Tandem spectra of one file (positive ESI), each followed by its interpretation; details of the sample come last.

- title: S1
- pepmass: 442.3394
59.0496 : 349 [C3H7O+]
99.0745 : 136
115.0744 : 82 [C6H11O2+]
117.0908 : 773 [C6H13O2+]
175.1329 : 861 [C9H19O3+]
233.1748 : 283 [C12H25O4+]
233.1861 : 197
252.0444 : 97
282.1357 : 153
291.2260 : 182
353.2390 : 86
396.1258 : 242
401.1032 : 91
424.1738 : 156
424.1970 : 63
425.2714 : 94
425.3001 : 144
425.3152 : 1000 [C21H45O8+]
END
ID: [M+NH4]+ of C21H44O8; best candidate, uncertain: PPG (7), CC(O)COC(C)COC(C)COC(C)COC(C)COC(C)COC(C)CO. Elutes at 15.9 min.
Possible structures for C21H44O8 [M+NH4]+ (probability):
  PPG (7), CC(O)COC(C)COC(C)COC(C)COC(C)COC(C)COC(C)CO 60%
  something else 40%

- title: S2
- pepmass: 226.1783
163.1473 : 77 [C12H19+]
173.1335 : 26 [C13H17+]
180.1747 : 202 [C12H22N+]
181.1582 : 48 [C12H21O+]
198.1841 : 67 [C12H24NO+]
208.1700 : 613 [C13H22NO+]
209.1551 : 39 [C13H21O2+]
226.1808 : 1000 [precursor]
END
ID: C13H24NO2+; most likely C13H23NO2 as [M+H]+. No structure assigned. Elutes at 15.9 min.

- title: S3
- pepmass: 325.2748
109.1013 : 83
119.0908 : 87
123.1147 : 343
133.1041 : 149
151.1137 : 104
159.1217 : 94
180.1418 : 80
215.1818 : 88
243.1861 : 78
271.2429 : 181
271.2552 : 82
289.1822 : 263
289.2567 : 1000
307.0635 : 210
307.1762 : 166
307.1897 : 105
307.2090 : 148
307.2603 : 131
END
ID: Ion formula probably C20H37O3+. Elutes at 16.0 min.

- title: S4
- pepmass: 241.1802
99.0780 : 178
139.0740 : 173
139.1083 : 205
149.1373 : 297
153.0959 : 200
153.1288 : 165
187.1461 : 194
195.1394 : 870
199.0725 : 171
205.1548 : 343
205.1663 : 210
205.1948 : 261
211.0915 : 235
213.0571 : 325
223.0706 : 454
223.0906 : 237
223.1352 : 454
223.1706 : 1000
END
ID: Ion formula probably C14H25O3+. Elutes at 16.1 min.

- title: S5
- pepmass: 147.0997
61.0306 : 316
89.0601 : 1000 [C4H9O2+]
END
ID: Ion formula probably C7H15O3+. Elutes at 16.1 min.

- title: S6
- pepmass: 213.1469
67.0561 : 46 [C5H7+]
81.0704 : 91 [C6H9+]
83.0857 : 50 [C6H11+]
93.0684 : 56 [C7H9+]
95.0829 : 43
131.0843 : 40 [C10H11+]
133.1017 : 97 [C10H13+]
135.1169 : 120 [C10H15+]
149.1323 : 490 [C11H17+]
151.1119 : 51 [C10H15O+]
159.1168 : 290 [C12H15+]
177.1275 : 175 [C12H17O+]
195.1370 : 1000 [C12H19O2+]
END
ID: C12H21O3+; most likely C12H20O3 as [M+H]+. No structure assigned. Elutes at 16.1 min.

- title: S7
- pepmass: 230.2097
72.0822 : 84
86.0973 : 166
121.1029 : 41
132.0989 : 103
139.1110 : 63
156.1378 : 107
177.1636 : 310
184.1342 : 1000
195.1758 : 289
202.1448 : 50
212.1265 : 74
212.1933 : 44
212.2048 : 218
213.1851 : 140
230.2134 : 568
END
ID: C13H28NO2+; most likely C13H27NO2 as [M+H]+. No structure assigned. Elutes at 16.1 min.

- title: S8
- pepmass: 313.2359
135.1161 : 66 [C10H15+]
139.1110 : 67 [C9H15O+]
147.1181 : 55 [C11H15+]
149.1328 : 50 [C11H17+]
151.1110 : 49 [C10H15O+]
155.1065 : 91 [C9H15O2+]
171.1020 : 97 [C9H15O3+]
195.1373 : 47 [C12H19O2+]
231.2097 : 47 [C17H27+]
241.1982 : 67 [C18H25+]
249.2229 : 148 [C17H29O+]
259.2077 : 130 [C18H27O+]
277.2191 : 1000 [C18H29O2+]
295.2288 : 921 [C18H31O3+]
END
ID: Ion formula probably C18H33O4+. Another ion of the same compound would help confirm this. Elutes at 16.2 min.

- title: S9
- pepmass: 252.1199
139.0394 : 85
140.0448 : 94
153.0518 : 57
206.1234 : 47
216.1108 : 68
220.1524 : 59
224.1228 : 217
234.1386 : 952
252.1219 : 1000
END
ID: The ion is C11H19NNaO4+. Another ion of the same compound would help confirm this. Elutes at 16.2 min.

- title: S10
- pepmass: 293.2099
131.0883 : 41
133.1058 : 36
140.1405 : 48
145.1027 : 32 [C11H13+]
151.1107 : 171 [C10H15O+]
159.1121 : 57
179.1037 : 32
183.1178 : 43
229.1199 : 38
233.1483 : 38
247.1149 : 48
247.1750 : 98
247.1975 : 39
252.1232 : 51
257.1879 : 55 [C18H25O+]
275.1733 : 35
275.2026 : 356 [C18H27O2+]
293.2117 : 1000 [precursor]
END
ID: Ion formula probably C18H29O3+. Elutes at 16.2 min.

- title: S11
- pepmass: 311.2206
99.0812 : 41 [C6H11O+]
125.0974 : 53 [C8H13O+]
139.1134 : 52 [C9H15O+]
149.0960 : 97 [C10H13O+]
149.1362 : 54
195.1405 : 42 [C12H19O2+]
207.0322 : 93
221.0891 : 167
223.0591 : 44
252.1244 : 48
257.1872 : 76
265.1596 : 110
275.1992 : 513 [C18H27O2+]
293.1377 : 58
293.2093 : 1000 [C18H29O3+]
END
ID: C18H31O4+; most likely C18H30O4 as [M+H]+. No structure assigned. Elutes at 16.2 min.

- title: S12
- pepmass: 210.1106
136.1121 : 219 [C9H14N+]
146.0970 : 46 [C10H12N+]
164.1071 : 407 [C10H14NO+]
182.1177 : 1000 [C10H16NO2+]
192.1017 : 50 [C11H14NO2+]
210.1135 : 291 [precursor]
END
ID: C11H16NO3+; most likely C11H15NO3 as [M+H]+. No structure assigned. Elutes at 16.3 min.

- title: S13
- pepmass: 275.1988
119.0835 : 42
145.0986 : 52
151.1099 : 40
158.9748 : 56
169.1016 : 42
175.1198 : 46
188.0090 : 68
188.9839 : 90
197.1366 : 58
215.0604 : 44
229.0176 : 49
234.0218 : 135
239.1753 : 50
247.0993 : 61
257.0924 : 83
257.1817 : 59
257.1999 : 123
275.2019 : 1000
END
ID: Ion formula probably C18H27O2+. Another ion of the same compound would help confirm this. Elutes at 16.3 min.

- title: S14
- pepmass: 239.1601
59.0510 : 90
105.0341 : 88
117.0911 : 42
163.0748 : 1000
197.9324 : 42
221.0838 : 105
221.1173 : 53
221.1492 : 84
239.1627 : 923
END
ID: The ion is C12H24NaO3+. Another ion of the same compound would help confirm this. Some main peaks are unassigned, so the spectrum may be mixed. Elutes at 16.3 min.

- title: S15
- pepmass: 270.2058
152.1061 : 427 [C9H14NO+]
170.1166 : 115 [C9H16NO2+]
252.1962 : 1000 [C15H26NO2+]
270.2071 : 667 [precursor]
END
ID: C15H28NO3+; most likely C15H27NO3 as [M+H]+. No structure assigned. Elutes at 16.3 min.

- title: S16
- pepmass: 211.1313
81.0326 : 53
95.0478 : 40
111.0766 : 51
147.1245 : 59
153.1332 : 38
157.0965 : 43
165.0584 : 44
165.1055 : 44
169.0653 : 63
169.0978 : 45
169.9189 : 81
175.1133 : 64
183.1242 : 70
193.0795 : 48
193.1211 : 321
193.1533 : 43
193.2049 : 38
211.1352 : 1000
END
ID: Ion formula probably C12H19O3+. Elutes at 16.4 min.

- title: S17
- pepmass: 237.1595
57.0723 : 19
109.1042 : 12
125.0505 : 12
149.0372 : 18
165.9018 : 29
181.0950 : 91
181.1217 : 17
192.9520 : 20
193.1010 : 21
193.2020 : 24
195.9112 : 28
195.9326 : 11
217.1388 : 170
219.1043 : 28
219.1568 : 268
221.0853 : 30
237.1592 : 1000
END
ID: Ion formula probably C13H21N2O2+. Elutes at 16.4 min.

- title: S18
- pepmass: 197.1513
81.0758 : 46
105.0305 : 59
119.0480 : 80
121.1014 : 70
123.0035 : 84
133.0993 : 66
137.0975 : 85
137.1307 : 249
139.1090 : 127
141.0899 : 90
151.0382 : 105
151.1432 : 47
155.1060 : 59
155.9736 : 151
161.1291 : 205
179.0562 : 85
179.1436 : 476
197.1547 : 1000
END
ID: C12H21O2+; most likely C12H20O2 as [M+H]+. No structure assigned. Elutes at 16.5 min.

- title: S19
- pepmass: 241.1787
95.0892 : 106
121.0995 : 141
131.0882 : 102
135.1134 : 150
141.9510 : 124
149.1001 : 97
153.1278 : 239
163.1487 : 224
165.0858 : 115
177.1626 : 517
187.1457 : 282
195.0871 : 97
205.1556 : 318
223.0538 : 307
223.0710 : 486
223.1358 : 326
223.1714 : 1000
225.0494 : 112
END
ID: Ion formula probably C14H25O3+. Elutes at 16.5 min.

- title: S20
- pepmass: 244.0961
168.0791 : 52
170.0965 : 356 [C12H12N+]
198.0914 : 492 [C13H12NO+]
216.1022 : 1000 [C13H14NO2+]
226.0921 : 41
244.0965 : 152 [precursor]
END
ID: [M+H]+ of C14H13NO3; best candidate, uncertain: 2-(2-formylpyrrol-1-yl)-3-phenylpropanoic acid, O=Cc1cccn1C(Cc1ccccc1)C(=O)O. Elutes at 16.5 min.
Possible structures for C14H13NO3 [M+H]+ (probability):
  2-(2-formylpyrrol-1-yl)-3-phenylpropanoic acid, O=Cc1cccn1C(Cc1ccccc1)C(=O)O 67%
  O=C(O)C1=CCC2C(Cc3ccccc3)C(=O)N12 4%
  something else 29%

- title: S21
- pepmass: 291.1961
95.0859 : 30 [C7H11+]
97.0987 : 34
105.0685 : 28 [C8H9+]
135.1108 : 50
149.1350 : 48
153.1278 : 76 [C10H17O+]
159.1157 : 37 [C12H15+]
163.1096 : 33
163.1531 : 26
171.1016 : 31 [C9H15O3+]
177.1600 : 25
191.1694 : 38
217.1956 : 35 [C16H25+]
245.1560 : 27 [C16H21O2+]
255.1655 : 65
273.1836 : 342 [C18H25O2+]
273.2610 : 110
291.1970 : 1000 [precursor]
END
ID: Ion formula probably C18H27O3+. Elutes at 16.5 min.
Possible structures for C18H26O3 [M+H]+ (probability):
  oxabolone, CC12CCC3C4CCC(=O)C(O)=C4CCC3C1CCC2O 10%
  COC(=O)C12CCCC=C1C1(C)CCC(=O)C(C)C1CC2 5%
  something else 85%

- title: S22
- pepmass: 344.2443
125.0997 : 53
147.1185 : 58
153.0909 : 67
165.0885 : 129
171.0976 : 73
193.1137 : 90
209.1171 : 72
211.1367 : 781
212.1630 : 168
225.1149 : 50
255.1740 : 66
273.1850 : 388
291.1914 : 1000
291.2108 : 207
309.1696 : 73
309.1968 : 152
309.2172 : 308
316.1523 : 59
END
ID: Ion formula probably C18H34NO5+. Another ion of the same compound would help confirm this. Some main peaks are unassigned, so the spectrum may be mixed. Elutes at 16.5 min.

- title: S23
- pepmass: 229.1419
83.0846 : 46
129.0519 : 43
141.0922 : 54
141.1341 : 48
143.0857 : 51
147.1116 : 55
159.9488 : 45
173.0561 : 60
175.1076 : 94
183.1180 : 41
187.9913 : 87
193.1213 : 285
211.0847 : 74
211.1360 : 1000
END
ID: Ion formula probably C12H21O4+. Another ion of the same compound would help confirm this. Elutes at 16.6 min.

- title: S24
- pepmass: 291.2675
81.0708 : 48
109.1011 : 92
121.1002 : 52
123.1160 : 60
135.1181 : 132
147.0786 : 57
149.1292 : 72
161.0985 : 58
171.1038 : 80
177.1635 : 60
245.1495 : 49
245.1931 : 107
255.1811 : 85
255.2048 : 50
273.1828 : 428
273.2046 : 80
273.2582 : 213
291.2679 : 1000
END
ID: The ion is C20H35O+. Elutes at 16.6 min.

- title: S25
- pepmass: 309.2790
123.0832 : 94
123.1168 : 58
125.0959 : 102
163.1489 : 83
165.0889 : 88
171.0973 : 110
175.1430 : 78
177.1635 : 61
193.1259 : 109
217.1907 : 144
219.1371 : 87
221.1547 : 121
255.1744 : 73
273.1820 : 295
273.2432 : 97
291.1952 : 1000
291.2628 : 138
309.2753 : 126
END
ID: The ion is C20H37O2+. Another ion of the same compound would help confirm this. Some main peaks are unassigned, so the spectrum may be mixed. Elutes at 16.6 min.

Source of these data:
Organism: Aspergillus sydowii
Instrument: TripleTOF 5600
Time: 4 days
Material: culture supernatant
Method: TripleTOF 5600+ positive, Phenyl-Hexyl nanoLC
Treatment: 5.13 M NaCl
Strain: EXF-12860
Data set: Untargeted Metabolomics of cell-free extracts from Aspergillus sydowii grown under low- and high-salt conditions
